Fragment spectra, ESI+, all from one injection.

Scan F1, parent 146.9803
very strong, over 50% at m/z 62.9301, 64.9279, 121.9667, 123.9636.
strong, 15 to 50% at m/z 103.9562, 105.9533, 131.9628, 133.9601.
Reads as inorganic or metal-containing ion. Confidence 0.80. Elutes at 12.6 min.

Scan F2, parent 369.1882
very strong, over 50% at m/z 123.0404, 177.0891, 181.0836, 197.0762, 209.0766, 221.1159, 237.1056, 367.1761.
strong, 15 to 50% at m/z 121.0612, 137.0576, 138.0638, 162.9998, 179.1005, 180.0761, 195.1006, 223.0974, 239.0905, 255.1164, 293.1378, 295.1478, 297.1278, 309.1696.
Best ion formula, uncertain: C17H30NaO7+. A better scan would help confirm this. Elutes at 12.8 min.

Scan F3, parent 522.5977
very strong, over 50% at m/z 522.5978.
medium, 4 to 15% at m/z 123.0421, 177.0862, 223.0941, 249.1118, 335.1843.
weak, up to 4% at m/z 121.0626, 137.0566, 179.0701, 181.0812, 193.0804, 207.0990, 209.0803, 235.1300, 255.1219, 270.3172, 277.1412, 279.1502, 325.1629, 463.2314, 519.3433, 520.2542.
Best ion formula, uncertain: C36H76N+. A better scan would help confirm this. Elutes at 12.9 min.

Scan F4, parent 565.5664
very strong, over 50% at m/z 282.2796 [C18H36NO+], 310.3108 [C20H40NO+].
strong, 15 to 50% at m/z 281.2963 [C18H37N2+], 283.2831, 299.3061 [C18H39N2O+], 309.3253 [C20H41N2+], 311.3154, 327.3379 [C20H43N2O+].
medium, 4 to 15% at m/z 300.3076, 328.3422, 565.5648 [C36H73N2O2+ (precursor)].
[M+H]+ of C36H72N2O2; a weak lead is N-[2-(hexadecanoylamino)ethyl]octadecanamide, CCCCCCCCCCCCCCCCCC(=O)NCCNC(=O)CCCCCCCCCCCCCCC or something close to it. Likely class: Fatty Acyls. Confidence 0.59. Elutes at 13.0 min.
Possible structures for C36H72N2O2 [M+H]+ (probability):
  N-[2-(hexadecanoylamino)ethyl]octadecanamide, CCCCCCCCCCCCCCCCCC(=O)NCCNC(=O)CCCCCCCCCCCCCCC: 59%
  other: 41%

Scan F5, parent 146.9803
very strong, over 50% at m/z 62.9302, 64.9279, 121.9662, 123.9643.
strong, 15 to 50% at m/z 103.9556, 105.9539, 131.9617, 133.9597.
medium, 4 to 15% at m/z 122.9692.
Reads as inorganic or metal-containing ion. Confidence 0.80. Elutes at 13.2 min.

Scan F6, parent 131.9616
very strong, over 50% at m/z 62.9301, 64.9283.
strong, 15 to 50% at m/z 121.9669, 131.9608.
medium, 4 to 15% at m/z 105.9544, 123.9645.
Reads as inorganic or metal-containing ion. Confidence 0.80. Elutes at 13.2 min.

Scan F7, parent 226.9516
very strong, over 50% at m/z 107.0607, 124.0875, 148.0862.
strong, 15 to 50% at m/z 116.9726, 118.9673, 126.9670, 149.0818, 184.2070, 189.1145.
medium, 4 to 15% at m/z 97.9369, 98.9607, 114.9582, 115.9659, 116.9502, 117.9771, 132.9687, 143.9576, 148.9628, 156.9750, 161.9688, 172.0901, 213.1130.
Reads as inorganic or metal-containing ion. A better scan would help confirm this. Confidence 0.78. Elutes at 13.2 min.

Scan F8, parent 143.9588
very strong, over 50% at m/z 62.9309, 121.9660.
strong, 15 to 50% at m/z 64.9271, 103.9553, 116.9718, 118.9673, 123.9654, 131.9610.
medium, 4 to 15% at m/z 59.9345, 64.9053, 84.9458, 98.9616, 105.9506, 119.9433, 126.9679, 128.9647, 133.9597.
Reads as inorganic or metal-containing ion. Confidence 0.80. Elutes at 13.2 min.

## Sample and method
Sample origin: Homo sapiens
Mass spectrometer: maXis
Preparation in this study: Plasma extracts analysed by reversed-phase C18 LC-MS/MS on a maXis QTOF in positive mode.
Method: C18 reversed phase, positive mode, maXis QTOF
Material: blood plasma
Study: ONR - Human-Plasma - QTOF
Accession: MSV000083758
